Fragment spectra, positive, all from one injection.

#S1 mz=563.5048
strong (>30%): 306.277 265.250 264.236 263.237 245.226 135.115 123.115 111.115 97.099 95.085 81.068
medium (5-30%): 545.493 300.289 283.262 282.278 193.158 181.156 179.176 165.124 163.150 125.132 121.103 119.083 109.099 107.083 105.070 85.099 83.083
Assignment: Best ion formula, uncertain: C36H67O4+. This scan alone may not settle the call. RT = 561 s

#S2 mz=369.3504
strong (>30%): 369.350 [C27H45+ (precursor)] 147.115 [C11H15+]
medium (5-30%): 261.256 [C19H33+] 259.238 243.211 233.225 [C17H29+] 229.190 221.229 217.195 215.177 [C16H23+] 205.201 203.178 [C15H23+] 175.149 161.132 149.131 [C11H17+] 135.114 123.117 [C9H15+] 119.085 [C9H11+] 109.100 [C8H13+] 95.084 [C7H11+] 83.086 [C6H11+] 81.070
weak (<5%): 273.254 201.164 177.162 [C13H21+] 121.099 97.101 [C7H13+] 93.066
Assignment: [M+H-2H2O]+ of C27H48O2; a weak lead is 5-beta-cholestan-3-beta,6-beta-diol, CC(C)CCCC(C)C1CCC2C3CC(O)C4CC(O)CCC4(C)C3CCC12C or something close to it. Class: Steroids and steroid derivatives. (p = 0.61). RT = 549 s.
Structure candidates, most likely first: 0.14 Cholestan-3-One, CC(C)CCCC(C)C1CCC2C3CCC4CC(=O)CCC4(C)C3CCC12C as [M+H-H2O]+ | 0.05 5-beta-cholestan-3-beta,6-beta-diol, CC(C)CCCC(C)C1CCC2C3CC(O)C4CC(O)CCC4(C)C3CCC12C as [M+H-2H2O]+ | 0.05 CC(C)CCCC(C)C1CCC2C3CCC4CC(O)CC(O)C4(C)C3CCC12C as [M+H-2H2O]+ | 0.03 5alpha-Hydroxycholesterol, CC(C)CCCC(C)C1CCC2C3CCC4(O)CC(O)CCC4(C)C3CCC12C as [M+H-2H2O]+ | 0.03 5beta-cholestane-3alpha,7alpha-diol, CC(C)CCCC(C)C1CCC2C3C(O)CC4CC(O)CCC4(C)C3CCC12C as [M+H-2H2O]+ | 0.70 not listed

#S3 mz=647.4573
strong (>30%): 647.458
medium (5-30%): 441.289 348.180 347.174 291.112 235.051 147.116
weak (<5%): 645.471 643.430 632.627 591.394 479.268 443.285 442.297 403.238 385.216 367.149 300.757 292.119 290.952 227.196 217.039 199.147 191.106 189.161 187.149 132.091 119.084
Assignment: Small ions: 147.116 C11H15+. Formula: undetermined. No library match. RT = 546 s

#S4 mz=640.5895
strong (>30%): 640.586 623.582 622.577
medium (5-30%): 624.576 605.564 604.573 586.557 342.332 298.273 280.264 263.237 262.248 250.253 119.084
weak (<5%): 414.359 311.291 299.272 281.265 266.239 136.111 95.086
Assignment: Mass differences fit H2O to 622.577. Small ions: 119.084 C9H11+. Formula: undetermined. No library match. RT = 559 s

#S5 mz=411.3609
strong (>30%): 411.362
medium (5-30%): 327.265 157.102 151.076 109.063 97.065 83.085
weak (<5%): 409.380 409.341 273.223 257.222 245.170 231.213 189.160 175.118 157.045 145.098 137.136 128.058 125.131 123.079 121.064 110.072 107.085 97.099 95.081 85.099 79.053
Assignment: Small ions: 125.131 C9H17+, 123.079 C8H11O+, 121.064 C8H9O+, 83.085 C6H11+. Formula: undetermined. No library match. RT = 539 s

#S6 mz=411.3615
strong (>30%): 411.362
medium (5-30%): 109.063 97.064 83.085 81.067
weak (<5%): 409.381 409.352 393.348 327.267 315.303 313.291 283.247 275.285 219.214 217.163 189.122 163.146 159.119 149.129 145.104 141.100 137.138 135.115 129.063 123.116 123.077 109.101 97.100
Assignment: Tentative formulas, best first: C29H47O+ (score 0.88, explains 40%). Assuming C29H47O+: peaks explained: 393.348 C29H45+, 327.267 C23H35O+, 315.303 C23H39+, 135.115 C10H15+, 123.116 C9H15+, 109.101 C8H13+, 109.063 C7H9O+, 97.100 C7H13+, 97.064 C6H9O+, 83.085 C6H11+. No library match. RT = 540 s

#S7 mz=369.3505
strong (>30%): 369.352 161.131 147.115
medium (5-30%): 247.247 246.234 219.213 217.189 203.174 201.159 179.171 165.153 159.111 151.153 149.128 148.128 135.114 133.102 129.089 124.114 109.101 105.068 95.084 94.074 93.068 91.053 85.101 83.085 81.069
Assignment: Tentative formulas, best first: C27H45+ (score 0.59, explains 41%). Assuming C27H45+: main product ions: 161.131 C12H17+, 147.115 C11H15+, 105.068 C8H9+, 95.084 C7H11+, 91.053 C7H7+, 85.101 C6H13+, 83.085 C6H11+, 81.069 C6H9+. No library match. RT = 548 s

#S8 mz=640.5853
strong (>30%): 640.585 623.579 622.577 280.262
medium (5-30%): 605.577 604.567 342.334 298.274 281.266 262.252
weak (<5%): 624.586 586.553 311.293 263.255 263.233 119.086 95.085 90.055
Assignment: Best ion formula, uncertain: C39H78NO5+. This scan alone may not settle the call. RT = 560 s

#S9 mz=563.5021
strong (>30%): 265.251 [C18H33O+] 263.236 [C18H31O+] 245.226 125.131 [C9H17+] 97.100 [C7H13+]
medium (5-30%): 545.490 [C36H65O3+] 324.287 306.280 283.262 281.247 199.170 197.152 [C12H21O2+] 179.139 165.126 [C11H17O+] 163.146 161.131 [C12H17+] 151.110 [C10H15O+] 149.133 147.117 139.150 137.095 [C9H13O+] 135.116 [C10H15+] 129.092 111.115 [C8H15+] 109.100 [C8H13+] 95.086 83.083 81.070 [C6H9+]
Assignment: Best ion formula, uncertain: C36H67O4+. This scan alone may not settle the call. (p = 0.88). RT = 561 s

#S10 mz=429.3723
strong (>30%): 429.371 [C29H49O2+ (precursor)] 165.089 [C10H13O2+]
medium (5-30%): 427.395 233.151 219.136 [C14H19O2+] 205.120 [C13H17O2+] 177.091 166.093 164.082 [C10H12O2+•] 163.109 137.094 121.063
weak (<5%): 401.344 359.294 317.247 261.184 191.103 175.110 159.115 149.092 136.086
Assignment: Composition C29H49O2+; not identified further. This scan alone may not settle the call. (p = 0.97). RT = 546 s

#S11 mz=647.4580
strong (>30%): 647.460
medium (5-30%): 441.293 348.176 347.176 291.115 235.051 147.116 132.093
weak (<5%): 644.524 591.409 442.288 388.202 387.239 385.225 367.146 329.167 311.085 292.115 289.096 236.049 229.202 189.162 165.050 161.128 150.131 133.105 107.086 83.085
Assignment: Small ions: 147.116 C11H15+, 83.085 C6H11+. Formula: undetermined. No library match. RT = 547 s

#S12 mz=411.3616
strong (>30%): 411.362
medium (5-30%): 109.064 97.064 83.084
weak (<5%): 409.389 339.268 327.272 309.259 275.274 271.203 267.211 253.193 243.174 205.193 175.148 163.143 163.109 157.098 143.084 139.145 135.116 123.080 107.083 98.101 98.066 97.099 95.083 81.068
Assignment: Tentative formulas, best first: C29H47O+ (score 0.85, explains 56%). Assuming C29H47O+: peaks explained: 271.203 C19H27O+, 253.193 C19H25+, 205.193 C15H25+, 143.084 C11H11+, 135.116 C10H15+, 123.080 C8H11O+, 109.064 C7H9O+, 97.064 C6H9O+, 83.084 C6H11+, 81.068 C6H9+. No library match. RT = 541 s

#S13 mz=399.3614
strong (>30%): 399.361 [C28H47O+ (precursor)]
medium (5-30%): 397.382 109.064 [C7H9O+] 97.064 [C6H9O+]
weak (<5%): 382.356 381.352 327.302 [C24H39+] 313.281 255.210 241.202 213.164 199.149 191.145 163.148 [C12H19+] 159.119 147.117 145.101 123.117 [C9H15+] 123.078 121.103 111.079 [C7H11O+] 110.068 109.097 97.100 [C7H13+] 85.100 83.085 [C6H11+] 83.048 [C5H7O+] 81.070 [C6H9+]
Assignment: Ion C28H47O+, likely [M+H]+ of C28H46O; structure open. This scan alone may not settle the call. (p = 0.72). RT = 538 s.
Structure candidates for C28H46O [M+H]+, most likely first: 0.28 CCC(C)CCCC(C)C1CCC2C3CCC4=CC(=O)CCC4(C)C3CCC12C | 0.13 campest-4-en-3-one, CC(C)C(C)CCC(C)C1CCC2C3CCC4=CC(=O)CCC4(C)C3CCC12C | 0.05 CCC(CCCC1CCC2C3CCC4=CC(=O)CCC4(C)C3CCC12C)C(C)C | 0.05 CCC(CCCC(C)C)C1CCC2C3CCC4=CC(=O)CCC4(C)C3CCC12C | 0.04 CC(C)CCCC(C)C1CCC2C3C(C)CC4=CC(=O)CCC4(C)C3CCC12C | 0.45 not listed

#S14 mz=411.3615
strong (>30%): 411.361 [C29H47O+ (precursor)]
medium (5-30%): 109.064 [C7H9O+] 97.064 [C6H9O+] 83.084 [C6H11+]
weak (<5%): 409.403 409.378 328.303 295.243 276.273 275.271 [C20H35+] 272.215 205.189 177.166 175.114 163.148 161.094 149.094 [C10H13O+] 147.081 139.145 134.105 125.129 121.102 115.074 99.113 97.098 95.084 94.041 83.050
Assignment: Best ion formula, uncertain: C29H47O+. This scan alone may not settle the call. (p = 0.89). RT = 542 s.
Structure candidates for C29H46O [M+H]+, most likely first: 0.15 Stigmasta-4,22-dien-3-one, CCC(C=CC(C)C1CCC2C3CCC4=CC(=O)CCC4(C)C3CCC12C)C(C)C | 0.05 CC=C(CCC(C)C1CCC2C3CC=C4CC(=O)CCC4(C)C3CCC12C)C(C)C | 0.05 CC(C)=C(C)CCC(C)C1CCC2C3C(C)CC4=CC(=O)CCC4(C)C3CCC12C | 0.03 Stigmasta-4,25-dien-3-one, C=C(C)C(CC)CCC(C)C1CCC2C3CCC4=CC(=O)CCC4(C)C3CCC12C | 0.03 CCC(CCC(C)C1CCC2C3CC=C4CC(=O)CCC4(C)C3CCC12C)=C(C)C | 0.69 not listed

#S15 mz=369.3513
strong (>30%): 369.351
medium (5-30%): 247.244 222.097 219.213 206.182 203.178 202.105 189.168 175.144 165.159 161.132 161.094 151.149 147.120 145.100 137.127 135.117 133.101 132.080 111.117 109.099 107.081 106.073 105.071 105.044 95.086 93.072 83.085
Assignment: Small ions: 161.132 C12H17+, 145.100 C11H13+, 133.101 C10H13+, 132.080 C9H10N+, 105.044 C6H5N2+, 83.085 C6H11+. Formula: undetermined. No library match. RT = 551 s

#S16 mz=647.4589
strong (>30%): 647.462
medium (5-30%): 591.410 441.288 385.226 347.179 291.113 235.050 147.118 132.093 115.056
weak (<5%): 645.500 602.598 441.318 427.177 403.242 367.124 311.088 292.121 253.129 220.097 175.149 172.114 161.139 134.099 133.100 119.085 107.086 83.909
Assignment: Small ions: 133.100 C10H13+, 119.085 C9H11+. Formula: undetermined. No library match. RT = 548 s

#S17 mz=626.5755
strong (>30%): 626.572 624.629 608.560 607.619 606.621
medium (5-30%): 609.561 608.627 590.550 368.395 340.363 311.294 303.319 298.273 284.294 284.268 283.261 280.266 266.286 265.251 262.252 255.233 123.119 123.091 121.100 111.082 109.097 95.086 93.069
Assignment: Mass differences fit 2 H2O to 590.550. Small ions: 123.091 C7H11N2+, 121.100 C9H13+, 93.069 C7H9+. Formula: undetermined. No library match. RT = 540 s

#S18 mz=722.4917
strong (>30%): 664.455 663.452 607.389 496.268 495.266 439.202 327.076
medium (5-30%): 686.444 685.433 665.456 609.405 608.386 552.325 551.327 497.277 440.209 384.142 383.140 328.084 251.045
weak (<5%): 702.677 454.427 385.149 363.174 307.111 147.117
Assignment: Best ion formula, uncertain: C44H69NO5P+. RT = 557 s

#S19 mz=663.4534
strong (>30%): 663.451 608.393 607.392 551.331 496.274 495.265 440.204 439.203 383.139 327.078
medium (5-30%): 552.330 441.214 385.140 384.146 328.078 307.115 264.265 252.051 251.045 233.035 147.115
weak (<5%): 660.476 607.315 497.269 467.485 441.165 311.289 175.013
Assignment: Likely Tris(2,4-di-tert-butylphenyl)phosphate, CC(C)(C)c1ccc(OP(=O)(Oc2ccc(C(C)(C)C)cc2C(C)(C)C)Oc2ccc(C(C)(C)C)cc2C(C)(C)C)c(C(C)(C)C)c1 (C42H63O4P, [M+H]+). RT = 555 s

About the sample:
Organism: Homo sapiens
Acquired on: maXis
Extract: 90% ethanol
Material: feces (swab extract)
Project: AMG 500 09202016
